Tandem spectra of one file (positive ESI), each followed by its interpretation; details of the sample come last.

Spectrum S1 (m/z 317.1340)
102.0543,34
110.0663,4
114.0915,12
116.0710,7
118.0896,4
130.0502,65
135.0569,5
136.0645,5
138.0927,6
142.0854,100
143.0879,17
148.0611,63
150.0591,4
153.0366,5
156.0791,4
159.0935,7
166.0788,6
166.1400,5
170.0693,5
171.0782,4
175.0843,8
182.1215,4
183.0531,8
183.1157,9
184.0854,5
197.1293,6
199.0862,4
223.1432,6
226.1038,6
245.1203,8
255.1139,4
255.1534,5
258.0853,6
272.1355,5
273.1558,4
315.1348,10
Likely formula C13H20N2O7 ([M+H]+, ion C13H21N2O7+). Likely class: Carboxylic acids and derivatives. A better scan would help confirm this. Retention 319 s.
Assigned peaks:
  102.0543 C4H8NO2+
  114.0915 C6H12NO+
  116.0710 C5H10NO2+
  130.0502 C5H8NO3+
  142.0854 C7H12NO2+
  156.0791 C11H10N+
  199.0862 C12H11N2O+

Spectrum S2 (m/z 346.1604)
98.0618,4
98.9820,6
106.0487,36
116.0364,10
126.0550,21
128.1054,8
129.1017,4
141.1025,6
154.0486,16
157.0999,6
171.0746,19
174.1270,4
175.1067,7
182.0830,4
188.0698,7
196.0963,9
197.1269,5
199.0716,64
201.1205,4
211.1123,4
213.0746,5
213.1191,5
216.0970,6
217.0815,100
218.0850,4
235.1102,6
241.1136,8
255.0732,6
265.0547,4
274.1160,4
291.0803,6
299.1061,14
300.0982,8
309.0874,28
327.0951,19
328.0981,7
Ion formula probably C14H24N3O7+. Retention 332 s.
Assigned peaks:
  106.0487 C3H8NO3+
  116.0364 C7H4N2+•
  126.0550 C6H8NO2+
  129.1017 C6H13N2O+
  141.1025 C7H13N2O+
  154.0486 C7H8NO3+
  157.0999 C12H13+
  175.1067 C7H15N2O3+
  188.0698 C11H10NO2+
  196.0963 C10H14NO3+
  197.1269 C10H17N2O2+
  213.0746 C10H13O5+
  216.0970 C8H14N3O4+
  217.0815 C8H13N2O5+

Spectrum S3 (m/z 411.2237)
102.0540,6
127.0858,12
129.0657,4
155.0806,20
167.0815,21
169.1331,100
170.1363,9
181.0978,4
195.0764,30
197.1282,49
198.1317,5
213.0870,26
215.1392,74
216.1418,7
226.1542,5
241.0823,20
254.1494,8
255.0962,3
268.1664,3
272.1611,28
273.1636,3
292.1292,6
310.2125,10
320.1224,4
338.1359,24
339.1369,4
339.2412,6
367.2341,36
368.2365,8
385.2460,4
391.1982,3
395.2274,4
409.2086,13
Precursor loses CO2 to 367.2341. Low-mass fragments fit 169.1331 C9H17N2O+, 102.0540 C4H8NO2+. No confident formula. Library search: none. Retention 329 s.

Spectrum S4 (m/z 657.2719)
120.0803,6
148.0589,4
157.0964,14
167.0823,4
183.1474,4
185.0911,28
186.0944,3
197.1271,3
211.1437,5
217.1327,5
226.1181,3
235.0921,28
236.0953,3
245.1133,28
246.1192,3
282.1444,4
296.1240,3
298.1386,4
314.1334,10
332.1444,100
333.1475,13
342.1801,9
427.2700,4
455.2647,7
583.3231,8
Likely formula C27H40N6O13 ([M+H]+, ion C27H41N6O13+). Retention 321 s.
Assigned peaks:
  120.0803 C8H10N+
  148.0589 C5H10NO4+
  157.0964 C7H13N2O2+
  185.0911 C8H13N2O3+
  211.1437 C11H19N2O2+
  217.1327 C13H17N2O+
  245.1133 C11H13N6O+
  314.1334 C13H20N3O6+
  332.1444 C13H22N3O7+
  342.1801 C19H24N3O3+
  455.2647 C25H35N4O4+

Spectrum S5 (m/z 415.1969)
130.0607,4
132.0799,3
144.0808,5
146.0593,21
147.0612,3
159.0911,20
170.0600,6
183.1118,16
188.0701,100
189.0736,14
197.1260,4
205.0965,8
Low-mass fragments fit 159.0911 C10H11N2+, 144.0808 C10H10N+. Possible markers: 159.0911 (tryptophan immonium). No confident formula. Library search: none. Retention 341 s.

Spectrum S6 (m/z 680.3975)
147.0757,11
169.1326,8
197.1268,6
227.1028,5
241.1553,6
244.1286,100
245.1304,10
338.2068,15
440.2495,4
Likely formula C32H53N7O9 ([M+H]+, ion C32H54N7O9+). Retention 342 s.
Assigned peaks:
  147.0757 C5H11N2O3+
  169.1326 C9H17N2O+
  197.1268 C10H17N2O2+
  227.1028 C11H11N6+

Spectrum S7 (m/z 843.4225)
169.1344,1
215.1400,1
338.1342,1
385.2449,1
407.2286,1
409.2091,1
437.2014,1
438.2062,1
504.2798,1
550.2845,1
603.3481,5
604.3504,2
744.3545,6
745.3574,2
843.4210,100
Likely formula C38H60N8O12 ([M+Na]+, ion C38H60N8NaO12+). Another ion of the same compound would help confirm this. Retention 328 s.
Assigned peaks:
  215.1400 C13H20NaO+
  744.3545 C35H50N7O11+
  843.4210 precursor

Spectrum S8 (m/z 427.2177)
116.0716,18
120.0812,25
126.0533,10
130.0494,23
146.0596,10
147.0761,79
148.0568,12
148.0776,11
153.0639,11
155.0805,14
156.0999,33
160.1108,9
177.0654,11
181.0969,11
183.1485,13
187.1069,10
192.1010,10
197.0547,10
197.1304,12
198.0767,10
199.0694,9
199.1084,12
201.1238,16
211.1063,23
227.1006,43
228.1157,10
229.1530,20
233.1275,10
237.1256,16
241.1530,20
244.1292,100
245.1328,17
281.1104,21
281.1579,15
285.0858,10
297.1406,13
Ion formula probably C19H31N4O7+. Retention 340 s.
Assigned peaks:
  120.0812 C8H10N+
  130.0494 C5H8NO3+
  146.0596 C9H8NO+
  147.0761 C5H11N2O3+
  155.0805 C7H11N2O2+
  160.1108 C11H14N+
  177.0654 C9H9N2O2+
  181.0969 C9H13N2O2+
  183.1485 C10H19N2O+
  187.1069 C8H15N2O3+
  192.1010 C11H14NO2+
  197.0547 C8H9N2O4+
  199.0694 C8H11N2O4+
  211.1063 C10H15N2O3+
  227.1006 C10H15N2O4+
  229.1530 C11H21N2O3+
  233.1275 C13H17N2O2+
  237.1256 C17H17O+
  241.1530 C12H21N2O3+
  281.1579 C12H25O7+

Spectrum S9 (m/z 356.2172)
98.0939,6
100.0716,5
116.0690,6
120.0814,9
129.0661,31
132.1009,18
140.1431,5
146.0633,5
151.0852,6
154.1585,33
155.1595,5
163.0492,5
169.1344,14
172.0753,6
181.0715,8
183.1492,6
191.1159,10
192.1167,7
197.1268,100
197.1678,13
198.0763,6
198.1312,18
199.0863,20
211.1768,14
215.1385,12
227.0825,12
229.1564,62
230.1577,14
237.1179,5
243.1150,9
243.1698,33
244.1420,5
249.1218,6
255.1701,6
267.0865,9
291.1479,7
Likely formula C17H29N3O5 ([M+H]+, ion C17H30N3O5+). A better scan would help confirm this. Retention 335 s.
Assigned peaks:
  129.0661 C5H9N2O2+
  132.1009 C6H14NO2+
  140.1431 C9H18N+
  151.0852 C8H11N2O+
  154.1585 C10H20N+
  163.0492 C8H7N2O2+
  172.0753 C11H10NO+
  183.1492 C10H19N2O+
  197.1268 C10H17N2O2+
  215.1385 C10H19N2O3+
  229.1564 C14H19N3+•
  243.1698 C12H23N2O3+
  255.1701 C13H23N2O3+

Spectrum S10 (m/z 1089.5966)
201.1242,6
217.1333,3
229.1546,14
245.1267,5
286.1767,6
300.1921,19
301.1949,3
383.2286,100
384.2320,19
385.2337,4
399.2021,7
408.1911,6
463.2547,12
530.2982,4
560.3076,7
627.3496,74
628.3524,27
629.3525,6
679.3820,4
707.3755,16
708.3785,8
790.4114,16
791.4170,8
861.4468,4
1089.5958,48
[M+H]+ of C55H80N10O13; a weak lead is CCC(C)C(NC(=O)C1CCCN1C(=O)CNC(=O)C1CCCN1C(=O)C(Cc1ccccc1)NC(=O)C1CCCN1C(=O)C(Cc1ccc(O)cc1)NC(=O)C(NC(=O)C(CC(C)C)NC(=O)C(N)CO)C(C)C)C(=O)O or something close to it. Likely class: Polypeptides. Retention 314 s.
Assigned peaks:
  229.1546 C11H21N2O3+
  245.1267 C14H17N2O2+
  286.1767 C14H20N7+
  300.1921 C15H22N7+
  1089.5958 precursor
Chance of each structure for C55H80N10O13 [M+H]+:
  CCC(C)C(NC(=O)C1CCCN1C(=O)CNC(=O)C1CCCN1C(=O)C(Cc1ccccc1)NC(=O)C1CCCN1C(=O)C(Cc1ccc(O)cc1)NC(=O)C(NC(=O)C(CC(C)C)NC(=O)C(N)CO)C(C)C)C(=O)O: 51%
  something else: 49%

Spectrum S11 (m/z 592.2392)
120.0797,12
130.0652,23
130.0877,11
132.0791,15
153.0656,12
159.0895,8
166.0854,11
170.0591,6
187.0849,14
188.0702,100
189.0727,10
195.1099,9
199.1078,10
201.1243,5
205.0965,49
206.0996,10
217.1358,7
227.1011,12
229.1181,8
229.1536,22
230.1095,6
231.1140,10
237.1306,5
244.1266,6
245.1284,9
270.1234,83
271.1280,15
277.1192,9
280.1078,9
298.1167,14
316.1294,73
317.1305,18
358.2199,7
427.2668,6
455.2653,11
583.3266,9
Ion formula probably C30H34N5O8+. Retention 339 s.
Assigned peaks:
  120.0797 C8H10N+
  130.0652 C9H8N+
  153.0656 C7H9N2O2+
  166.0854 C9H12NO2+
  170.0591 C11H8NO+
  187.0849 C11H11N2O+
  188.0702 C11H10NO2+
  199.1078 C9H15N2O3+
  205.0965 C11H13N2O2+
  227.1011 C10H15N2O4+
  229.1181 C10H17N2O4+
  229.1536 C11H21N2O3+
  245.1284 C14H17N2O2+
  270.1234 C15H16N3O2+
  298.1167 C16H16N3O3+
Chance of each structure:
  O=C(O)CCC(NC(=O)C(Cc1c[nH]c2ccccc12)NC(=O)C1CCC(=O)N1)C(=O)NC(Cc1ccccc1)C(=O)O as [M+H]+ (in silico): 6%
  NC(CCC(=O)O)C(=O)NC(Cc1c[nH]c2ccccc12)C(=O)NC(CCC(=O)O)C(=O)NC(Cc1ccccc1)C(=O)O as [M+H-H2O]+ (in silico): 4%
  something else: 90%

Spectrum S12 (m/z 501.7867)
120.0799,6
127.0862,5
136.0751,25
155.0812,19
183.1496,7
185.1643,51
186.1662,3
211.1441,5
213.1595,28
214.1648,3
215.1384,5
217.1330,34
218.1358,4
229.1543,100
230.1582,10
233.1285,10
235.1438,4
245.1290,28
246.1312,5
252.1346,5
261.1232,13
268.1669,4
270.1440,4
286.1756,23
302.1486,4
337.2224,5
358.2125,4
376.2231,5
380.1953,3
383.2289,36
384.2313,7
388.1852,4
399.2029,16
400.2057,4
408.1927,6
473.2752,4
Low-mass fragments fit 155.0812 C7H11N2O2+, 136.0751 C8H10NO+, 127.0862 C6H11N2O+, 120.0799 C8H10N+. Possible markers: 136.0751 (tyrosine immonium). No confident formula. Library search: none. Retention 312 s.

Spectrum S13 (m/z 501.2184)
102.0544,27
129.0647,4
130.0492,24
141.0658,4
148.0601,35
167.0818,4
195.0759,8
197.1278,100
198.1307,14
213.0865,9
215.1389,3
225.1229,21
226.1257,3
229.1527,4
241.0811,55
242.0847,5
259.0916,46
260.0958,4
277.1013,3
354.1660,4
Likely formula C21H32N4O10 ([M+H]+, ion C21H33N4O10+). Likely class: Polypeptides. Retention 326 s.
Assigned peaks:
  102.0544 C4H8NO2+
  129.0647 C5H9N2O2+
  130.0492 C5H8NO3+
  141.0658 C6H9N2O2+
  148.0601 C5H10NO4+
  195.0759 C9H11N2O3+
  197.1278 C10H17N2O2+
  213.0865 C9H13N2O4+
  225.1229 C11H17N2O3+
  241.0811 C10H13N2O5+
  259.0916 C10H15N2O6+
Chance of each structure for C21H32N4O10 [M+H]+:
  CC(C)CC(NC(=O)C1CCC(=O)N1)C(=O)NC(CCC(=O)O)C(=O)NC(CCC(=O)O)C(=O)O (in silico): 8%
  CCC(C)C(NC(=O)C1CCC(=O)N1)C(=O)NC(CCC(=O)O)C(=O)NC(CCC(=O)O)C(=O)O (in silico): 7%
  something else: 85%

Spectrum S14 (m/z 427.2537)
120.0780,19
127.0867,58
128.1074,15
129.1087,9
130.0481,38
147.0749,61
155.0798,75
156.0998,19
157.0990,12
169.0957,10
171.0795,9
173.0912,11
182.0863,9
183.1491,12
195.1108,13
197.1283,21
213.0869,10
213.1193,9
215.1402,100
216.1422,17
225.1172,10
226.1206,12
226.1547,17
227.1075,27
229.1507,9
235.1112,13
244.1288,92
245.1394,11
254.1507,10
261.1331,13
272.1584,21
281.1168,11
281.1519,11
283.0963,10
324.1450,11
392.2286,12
Low-mass fragments fit 173.0912 C7H13N2O3+, 127.0867 C6H11N2O+. No confident formula. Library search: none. Retention 333 s.

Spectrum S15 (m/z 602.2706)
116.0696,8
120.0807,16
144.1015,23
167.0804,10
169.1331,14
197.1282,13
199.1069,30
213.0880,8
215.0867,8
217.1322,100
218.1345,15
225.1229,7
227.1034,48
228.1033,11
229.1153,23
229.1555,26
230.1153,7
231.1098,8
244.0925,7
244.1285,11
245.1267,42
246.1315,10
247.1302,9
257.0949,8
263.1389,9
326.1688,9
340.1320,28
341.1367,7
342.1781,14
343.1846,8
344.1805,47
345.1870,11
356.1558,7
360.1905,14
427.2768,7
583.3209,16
Low-mass fragments fit 169.1331 C9H17N2O+, 144.1015 C7H14NO2+, 120.0807 C8H10N+, 116.0696 C5H10NO2+. Possible markers: 120.0807 (phenylalanine immonium). No confident formula. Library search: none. Retention 341 s.

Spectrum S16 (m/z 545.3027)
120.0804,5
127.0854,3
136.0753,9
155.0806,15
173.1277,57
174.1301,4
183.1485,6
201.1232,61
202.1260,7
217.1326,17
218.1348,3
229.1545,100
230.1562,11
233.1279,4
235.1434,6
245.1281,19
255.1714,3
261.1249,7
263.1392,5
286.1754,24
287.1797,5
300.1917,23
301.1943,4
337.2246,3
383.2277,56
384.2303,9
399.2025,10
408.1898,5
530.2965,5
Low-mass fragments fit 173.1277 C8H17N2O2+, 155.0806 C7H11N2O2+, 136.0753 C8H10NO+. Tentative formulas, best first: C30H45N2O5S+ 0.19. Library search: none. Retention 314 s.

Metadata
Organism: Staphylococcus aureus
Acquired on: maXis
Treatment: monoculture
Strain: JE2
Material: culture supernatant
Extract: methanol-water (4:1)
Medium: BHI broth, anaerobic
Time: day 7
Study: C.acnes and S.aureus BHI coculture
